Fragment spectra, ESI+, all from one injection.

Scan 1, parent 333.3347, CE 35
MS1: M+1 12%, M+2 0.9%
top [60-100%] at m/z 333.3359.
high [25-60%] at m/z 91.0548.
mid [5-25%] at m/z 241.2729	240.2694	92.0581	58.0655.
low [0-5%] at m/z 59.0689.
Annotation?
C23H42N+; most likely C23H42N as [M]+. No structure assigned. Class: Benzene and substituted derivatives. The selected precursor is its M+1 isotope peak. Estimated probability 0.81. Eluted at 2.5 min.

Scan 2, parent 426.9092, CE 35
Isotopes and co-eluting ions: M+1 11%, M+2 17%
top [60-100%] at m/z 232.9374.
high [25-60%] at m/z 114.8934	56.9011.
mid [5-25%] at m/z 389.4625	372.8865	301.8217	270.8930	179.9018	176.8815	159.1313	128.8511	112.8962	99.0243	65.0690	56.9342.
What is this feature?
Reads as inorganic or metal-containing ion. Estimated probability 0.65. Eluted at 2.5 min.

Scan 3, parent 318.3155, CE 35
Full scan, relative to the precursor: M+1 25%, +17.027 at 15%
top [60-100%] at m/z 318.3167 [C22H40N+ (precursor)]	91.0547 [C7H7+].
mid [5-25%] at m/z 237.8758	226.2537 [C15H32N+ loss of C7H8]	113.0601	112.8960	58.0654 [C3H8N+].
low [0-5%] at m/z 191.1668.
What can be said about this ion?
[M]+ of C22H40N; probably Benzalkonium, CCCCCCCCCCCCC[N+](C)(C)Cc1ccccc1 or a near isomer. Class: Benzene and substituted derivatives. Estimated probability 0.76. Eluted at 2.5 min.
Candidates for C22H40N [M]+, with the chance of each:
  Benzalkonium, CCCCCCCCCCCCC[N+](C)(C)Cc1ccccc1: 76%
  other: 24%

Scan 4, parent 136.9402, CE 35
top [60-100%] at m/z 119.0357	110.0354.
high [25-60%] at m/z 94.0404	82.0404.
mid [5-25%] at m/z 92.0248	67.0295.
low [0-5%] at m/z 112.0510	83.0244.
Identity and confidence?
Not annotated. The spectrum may be mixed. Eluted at 2.5 min.

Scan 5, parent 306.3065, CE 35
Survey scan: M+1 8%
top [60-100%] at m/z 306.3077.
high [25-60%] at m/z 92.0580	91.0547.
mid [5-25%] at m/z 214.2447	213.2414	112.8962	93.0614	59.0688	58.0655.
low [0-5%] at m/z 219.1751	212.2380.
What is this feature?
Small ions: 91.0547 C7H7+, 58.0655 C3H8N+. Often a marker: 91.0547 (benzyl or tropylium); isomers are possible. Eluted at 2.5 min.

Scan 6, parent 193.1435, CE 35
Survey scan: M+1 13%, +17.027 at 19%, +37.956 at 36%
top [60-100%] at m/z 59.0495 [C3H7O+].
mid [5-25%] at m/z 57.0338 [C3H5O+].
low [0-5%] at m/z 143.3310	139.3781	81.2246	73.1357	72.4297	71.3471	68.3405	63.9912	63.7566	63.7323	61.6263	60.6473	52.5181.
Best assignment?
Composition C9H21O4+; not identified further. Estimated probability 0.98. Eluted at 2.6 min.
Candidates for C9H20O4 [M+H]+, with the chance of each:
  2-[2-(2-hydroxypropoxy)propoxy]propan-1-ol, CC(O)COC(C)COC(C)CO: 30%
  CC(CO)OCCCOCCCO (in silico): 3%
  other: 67%

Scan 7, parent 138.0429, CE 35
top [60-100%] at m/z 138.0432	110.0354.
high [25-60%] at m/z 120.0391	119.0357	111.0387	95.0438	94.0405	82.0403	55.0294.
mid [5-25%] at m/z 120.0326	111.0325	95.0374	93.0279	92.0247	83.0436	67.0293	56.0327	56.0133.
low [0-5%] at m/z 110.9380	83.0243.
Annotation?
Small ions: 110.0354 C4H4N3O+, 94.0405 C4H4N3+, 92.0247 C4H2N3+, 83.0243 C3H3N2O+, 82.0403 C3H4N3+, 67.0293 C3H3N2+, 55.0294 C2H3N2+. The spectrum may be mixed. Eluted at 2.6 min.

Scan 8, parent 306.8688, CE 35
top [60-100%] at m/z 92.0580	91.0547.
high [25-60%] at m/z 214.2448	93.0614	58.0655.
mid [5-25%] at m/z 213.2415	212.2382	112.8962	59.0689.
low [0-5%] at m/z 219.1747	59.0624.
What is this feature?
Small ions: 91.0547 C7H7+, 58.0655 C3H8N+. Often a marker: 91.0547 (benzyl or tropylium); isomers are possible. The spectrum may be mixed. Eluted at 2.6 min.

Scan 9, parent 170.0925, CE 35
top [60-100%] at m/z 110.0718 [C5H8N3+ loss of C2H4O2].
mid [5-25%] at m/z 170.0927 [C7H12N3O2+ (precursor)]	93.0450 [C5H5N2+ loss of C2H7NO2]	83.0609 [C4H7N2+ loss of C3H5NO2].
low [0-5%] at m/z 154.8588	135.0860	132.0866	93.0574	83.0329	77.8774	56.0496 [C3H6N+]	51.9877.
Best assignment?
Tentatively Histidine methyl ester, COC(=O)C(N)Cc1c[nH]cn1 (C7H11N3O2, [M+H]+). Class: Carboxylic acids and derivatives. Estimated probability 0.55. Eluted at 2.6 min.
Candidates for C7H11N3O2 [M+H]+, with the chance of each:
  Histidine methyl ester, COC(=O)C(N)Cc1c[nH]cn1: 55%
  other: 45%

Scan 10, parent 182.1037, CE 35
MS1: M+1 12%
top [60-100%] at m/z 137.0463 [C5H5N4O+ loss of C2H7N].
low [0-5%] at m/z 149.5585	125.4395	119.0357	110.0352	82.7858	51.4918.
Identity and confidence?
Best ion formula, uncertain: C7H12N5O+. Estimated probability 0.68. Eluted at 2.6 min.

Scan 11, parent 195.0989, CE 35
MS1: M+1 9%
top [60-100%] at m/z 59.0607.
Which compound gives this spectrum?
Small ions: 59.0607 C2H7N2+. Ranked ion formulas (unconfirmed): C7H11N6O+ (score 0.60, explains 57%). If right, neutral C7H10N6O, [M+H]+. Eluted at 2.6 min.

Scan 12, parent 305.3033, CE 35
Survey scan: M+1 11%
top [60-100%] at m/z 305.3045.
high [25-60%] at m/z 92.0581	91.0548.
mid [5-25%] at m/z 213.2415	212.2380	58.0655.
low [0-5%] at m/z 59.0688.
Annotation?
Benzododecinium, CCCCCCCCCCCC[N+](C)(C)Cc1ccccc1 or a close isomer (C21H38N, [M]+). Class: Benzene and substituted derivatives. The selected precursor is its M+1 isotope peak. Estimated probability 0.90. Eluted at 2.6 min.

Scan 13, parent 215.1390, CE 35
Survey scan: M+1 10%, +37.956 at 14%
top [60-100%] at m/z 197.1291 [C10H17N2O2+ loss of H2O]	84.0812 [C5H10N+].
mid [5-25%] at m/z 215.1389 [C10H19N2O3+ (precursor)]	212.8802	209.2145	179.1182 [C10H15N2O+ loss of 2 H2O]	156.1366	114.8933	95.0859 [C7H11+]	67.0543 [C5H7+]	60.0614.
Best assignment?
Tentatively Dethiobiotin, CC1NC(=O)NC1CCCCCC(=O)O or a related isomer (C10H18N2O3, [M+H]+). Estimated probability 0.62. Eluted at 2.6 min.
Candidates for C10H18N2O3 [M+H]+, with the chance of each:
  Dethiobiotin, CC1NC(=O)NC1CCCCCC(=O)O: 45%
  CC(=O)CCCCCC1NC(=O)NC1O (in silico): 4%
  6-[(4R,5R)-5-(hydroxymethyl)-2-oxoimidazolidin-4-yl]hexanal, O=CCCCCCC1NC(=O)NC1CO: 4%
  2-[(4S,5R)-5-methyl-2-oxoimidazolidin-4-yl]hexanoic acid, CCCCC(C(=O)O)C1NC(=O)NC1C: 4%
  other: 43%

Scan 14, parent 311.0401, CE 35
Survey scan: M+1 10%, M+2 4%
top [60-100%] at m/z 175.0023 [C5H4KN4O+].
mid [5-25%] at m/z 173.5512	145.9714	84.6175	64.8749	59.3416	55.0567.
Best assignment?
Composition C10H8KN8O2+; not identified further. This ion alone may not settle the call. Estimated probability 0.96. Eluted at 2.7 min.

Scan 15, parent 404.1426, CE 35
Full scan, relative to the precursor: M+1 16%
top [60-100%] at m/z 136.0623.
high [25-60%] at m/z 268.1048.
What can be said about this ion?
Ranked ion formulas (unconfirmed): C15H18N9O5+ (score 0.64, explains 76%). If right, neutral C15H17N9O5, [M+H]+. Under C15H18N9O5+: main product ions: 268.1048 C10H14N5O4+, 136.0623 C5H6N5+. Eluted at 2.7 min.

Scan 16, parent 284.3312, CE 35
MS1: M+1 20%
top [60-100%] at m/z 284.3322 [C19H42N+ (precursor)].
mid [5-25%] at m/z 60.0811 [C3H10N+].
low [0-5%] at m/z 282.2507	270.9814	248.1752	230.7791	151.8268	138.9525	136.0622	112.8961	102.8970	58.0654 [C3H8N+]	57.0700 [C4H9+].
What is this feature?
Composition C19H42N+; not identified further. Class: Organonitrogen compounds. This scan alone may not settle the call. Estimated probability 0.97. Eluted at 2.7 min.

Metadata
Source: Vibrio cholerae
MS platform: Thermo Fusion Orbitrap
Sample metadata: method: hilic pos; strain: N16961 background; genotype: wild type; material: bacterial cells; sample source: Bacterial origin
Dataset: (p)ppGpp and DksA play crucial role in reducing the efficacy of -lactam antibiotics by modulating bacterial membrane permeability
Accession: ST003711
